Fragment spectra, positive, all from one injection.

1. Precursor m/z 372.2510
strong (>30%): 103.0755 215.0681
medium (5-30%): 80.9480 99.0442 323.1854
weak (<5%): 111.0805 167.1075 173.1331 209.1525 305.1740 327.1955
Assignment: Low-mass fragments fit 103.0755 C5H11O2+, 99.0442 C5H7O2+. Eluted at 8.4 min.

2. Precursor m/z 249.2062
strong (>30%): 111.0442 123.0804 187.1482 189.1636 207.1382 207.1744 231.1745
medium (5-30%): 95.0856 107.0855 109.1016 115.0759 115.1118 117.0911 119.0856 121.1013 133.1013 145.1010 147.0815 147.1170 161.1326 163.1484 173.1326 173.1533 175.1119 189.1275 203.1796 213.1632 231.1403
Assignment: Ion formula probably C13H29O4+. A better scan would help confirm this. Eluted at 8.5 min.

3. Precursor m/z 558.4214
strong (>30%): 117.0910 [C6H13O2+] 175.1329 [C9H19O3+]
medium (5-30%): 99.0806 [C6H11O+] 115.0754 [C6H11O2+] 233.1748 [C12H25O4+] 291.2158 [C15H31O5+]
weak (<5%): 101.0963 [C6H13O+]
Assignment: Tentatively PPG (9), CC(O)COC(C)COC(C)COC(C)COC(C)COC(C)COC(C)COC(C)COC(C)CO (C27H56O10, [M+NH4]+). Class: Organooxygen compounds. (p = 0.67). Eluted at 8.5 min.
Candidates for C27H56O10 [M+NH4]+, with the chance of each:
67% PPG (9), CC(O)COC(C)COC(C)COC(C)COC(C)COC(C)COC(C)COC(C)COC(C)CO
33% something else

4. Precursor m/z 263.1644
strong (>30%): 186.1209 245.1537 [C16H21O2+] 263.1640 [C16H23O3+ precursor]
medium (5-30%): 80.9480 93.0700 [C7H9+] 95.0491 [C6H7O+] 95.0856 [C7H11+] 97.0650 [C6H9O+] 99.0443 [C5H7O2+] 107.0854 [C8H11+] 125.0596 [C7H9O2+] 145.1011 [C11H13+] 149.0962 [C10H13O+] 151.0755 [C9H11O2+] 153.0910 [C9H13O2+] 157.1017 [C12H13+] 163.1118 [C11H15O+] 165.0912 [C10H13O2+] 165.1277 [C11H17O+] 171.1166 [C13H15+] 185.1328 [C14H17+] 191.1066 [C12H15O2+] 203.1429 [C14H19O+] 205.1227 [C13H17O2+] 207.1019 [C12H15O3+] 217.1224 [C14H17O2+] 221.1535 [C14H21O2+] 245.1169
Assignment: Composition C16H23O3+; not identified further. (p = 1.00). Eluted at 8.6 min.
Candidates, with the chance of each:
16% Artemether, COC1OC2OC3(C)CCC4C(C)CCC(C1C)C24OO3 as [M+H-2H2O]+
4% CC1=C(C=CC2(C)CCC(=O)O2)C(C)(C)CCC1=O as [M+H]+
80% something else

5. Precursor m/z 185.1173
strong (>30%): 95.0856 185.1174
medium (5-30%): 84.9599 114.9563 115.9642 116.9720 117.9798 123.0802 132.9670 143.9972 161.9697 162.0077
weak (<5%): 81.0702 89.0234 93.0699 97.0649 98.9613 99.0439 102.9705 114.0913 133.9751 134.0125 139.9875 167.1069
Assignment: Ion formula probably C10H17O3+. A better scan would help confirm this. Eluted at 8.4 min.

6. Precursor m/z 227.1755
strong (>30%): 100.1122 [C6H14N+] 209.1664 227.1759 [C12H23N2O2+ precursor]
medium (5-30%): 83.0857 [C6H11+] 90.9768 97.1014 [C7H13+] 113.0599 [C6H9O2+]
weak (<5%): 149.1323 [C11H17+]
Assignment: Tentatively 1,8-diazacyclotetradecane-2,7-dione, O=C1CCCCC(=O)NCCCCCCN1 (C12H22N2O2, [M+H]+). (p = 0.61). Eluted at 8.4 min.
Candidates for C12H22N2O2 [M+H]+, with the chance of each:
61% 1,8-diazacyclotetradecane-2,7-dione, O=C1CCCCC(=O)NCCCCCCN1
39% something else

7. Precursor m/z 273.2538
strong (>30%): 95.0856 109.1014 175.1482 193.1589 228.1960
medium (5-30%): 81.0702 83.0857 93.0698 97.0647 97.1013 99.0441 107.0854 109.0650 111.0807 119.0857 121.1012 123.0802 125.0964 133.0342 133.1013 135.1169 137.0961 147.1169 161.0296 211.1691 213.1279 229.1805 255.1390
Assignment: Formula candidates: C15H33N2O2+ (score 0.19, explains 71%). Precursor loses C2H7N to 228.1960. Low-mass fragments fit 109.1014 C8H13+, 97.1013 C7H13+, 95.0856 C7H11+, 83.0857 C6H11+, 81.0702 C6H9+. Eluted at 8.4 min.

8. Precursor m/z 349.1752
strong (>30%): 143.0679 [C5H12NaO3+] 237.0502 [C6H15NaO6P+]
medium (5-30%): 83.0491 [C5H7O+] 85.0650 [C5H9O+] 93.0701 [C7H9+] 95.0491 [C6H7O+] 95.0857 [C7H11+] 107.0855 [C8H11+] 109.0649 [C7H9O+] 111.0809 [C7H11O+] 119.0855 [C9H11+] 121.1010 [C9H13+] 147.0801 [C10H11O+] 149.0963 [C10H13O+] 157.1020 [C12H13+] 159.1171 [C12H15+] 161.0968 [C11H13O+] 167.1068 [C10H15O2+] 183.1164 [C14H15+] 189.0296 [C5H11NaO4P+] 207.0397 [C5H13NaO5P+] 285.1873 301.0179 303.1949 319.1599 331.1901 332.1947 341.4122
Assignment: Ion formula probably C14H31NaO6P+. (p = 0.67). Eluted at 8.5 min.

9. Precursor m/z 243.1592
strong (>30%): 113.0598 [C6H9O2+]
medium (5-30%): 95.0857 [C7H11+] 103.0754 [C5H11O2+] 127.1118 [C8H15O+] 183.1166 193.1220 [C12H17O2+] 225.0909
weak (<5%): 81.0701 [C6H9+] 109.1010 [C8H13+] 225.1276
Assignment: Ion C13H23O4+, likely [M+H]+ of C13H22O4; structure open. (p = 0.85). Eluted at 8.5 min.

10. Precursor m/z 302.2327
strong (>30%): 181.1225 221.1537 [C14H21O2+] 241.2357
medium (5-30%): 85.0649 [C5H9O+] 97.1012 [C7H13+] 99.0441 [C5H7O2+] 101.0599 [C5H9O2+] 107.0856 [C8H11+] 109.0653 [C7H9O+] 109.1016 [C8H13+] 113.0599 [C6H9O2+] 115.0757 [C6H11O2+] 119.0856 [C9H11+] 121.1011 [C9H13+] 123.0805 [C8H11O+] 127.0750 [C7H11O2+] 129.0549 [C6H9O3+] 133.1010 [C10H13+] 149.0964 [C10H13O+] 151.0752 [C9H11O2+] 161.1324 [C12H17+] 165.0909 [C10H13O2+] 179.1431 203.1435 [C14H19O+] 207.1386 [C13H19O2+] 225.1481 [C13H21O3+] 235.1693 [C15H23O2+] 240.2322 [C15H30NO+]
Assignment: Ion C16H32NO4+, likely [M+NH4]+ of C16H28O4; structure open. (p = 0.92). Eluted at 8.6 min.

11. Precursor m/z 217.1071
strong (>30%): 111.0441 [C6H7O2+] 155.0704 [C8H11O3+] 173.0810 [C8H13O4+] 217.1071 [C10H17O5+ precursor]
medium (5-30%): 80.9481 83.0493 [C5H7O+] 83.0857 [C6H11+] 97.1013 [C7H13+] 101.0599 [C5H9O2+] 127.0753 [C7H11O2+] 129.0547 [C6H9O3+] 157.1013 171.1169 175.1120 199.0959 [C10H15O4+] 199.1121
weak (<5%): 147.0554
Assignment: Tentatively Lactone G (AA-DEG), O=C1CCCCC(=O)OCCOCCO1 or a related isomer (C10H16O5, [M+H]+). (p = 0.60). Eluted at 8.4 min.
Candidates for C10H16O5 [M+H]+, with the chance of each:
41% Lactone G (AA-DEG), O=C1CCCCC(=O)OCCOCCO1
59% something else

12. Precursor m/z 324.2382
strong (>30%): 95.0856 [C7H11+] 103.0755 [C5H11O2+] 185.1174 199.1330
medium (5-30%): 103.0391 [C4H7O3+] 123.0805 [C8H11O+] 137.0962 [C9H13O+] 141.0911 [C8H13O2+] 155.1067 [C9H15O2+] 167.1068 [C10H15O2+] 229.1436 [C12H21O4+] 243.1592 [C13H23O4+] 261.1699 [C13H25O5+] 275.1855 [C14H27O5+]
weak (<5%): 99.0441 [C5H7O2+] 201.1486 260.1860 [C13H26NO4+]
Assignment: Ion C15H34NO6+, likely [M+NH4]+ of C15H30O6; structure open. (p = 0.90). Eluted at 8.5 min.

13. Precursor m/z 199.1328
strong (>30%): 81.0700 [C6H9+] 85.0650 [C5H9O+] 95.0857 [C7H11+] 107.0855 [C8H11+] 121.1010 [C9H13+] 123.0805 [C8H11O+] 123.1170 [C9H15+] 141.1390 158.1541 163.1480 167.1066 [C10H15O2+] 170.1780 199.1329 [C11H19O3+ precursor]
medium (5-30%): 79.0544 [C6H7+] 80.9482 83.0857 [C6H11+] 93.0701 [C7H9+] 99.0439 [C5H7O2+] 100.0759 109.0650 [C7H9O+] 109.1015 [C8H13+] 111.0810 [C7H11O+] 125.0027 125.0960 [C8H13O+] 135.1173 [C10H15+] 139.1121 [C9H15O+] 149.0971 [C10H13O+] 157.1017
Assignment: Ion C11H19O3+, likely [M+H]+ of C11H18O3; structure open. (p = 0.87). Eluted at 8.5 min.

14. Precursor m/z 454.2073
strong (>30%): 155.0705 [C8H11O3+] 217.1073 [C10H17O5+] 261.1335 [C12H21O6+] 409.1495 [C20H25O9+]
medium (5-30%): 111.0440 [C6H7O2+] 173.0812 [C8H13O4+] 454.2083 [C22H32NO9+ precursor]
Assignment: Ion formula probably C22H32NO9+. Another ion of the same compound would help confirm this. (p = 0.54). Eluted at 8.5 min.

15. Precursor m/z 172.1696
strong (>30%): 172.1697 [C10H22NO+ precursor]
medium (5-30%): 116.1070 [C6H14NO+] 130.1591 [C8H20N+]
Assignment: Ion C10H22NO+, likely [M+H]+ of C10H21NO; structure open. Class: Carboxylic acids and derivatives. (p = 0.99). Eluted at 8.5 min.
Candidates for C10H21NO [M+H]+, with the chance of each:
39% N,N-Dibutylacetamide, CCCCN(CCCC)C(C)=O
61% something else

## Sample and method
Source given for the study: environmental samples
Instrument: Q Exactive
Study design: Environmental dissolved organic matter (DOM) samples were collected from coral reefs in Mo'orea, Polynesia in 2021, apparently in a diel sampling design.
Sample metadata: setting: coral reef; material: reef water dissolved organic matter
Data set: Moorea2021 Diel PearlJam Recharge
Repository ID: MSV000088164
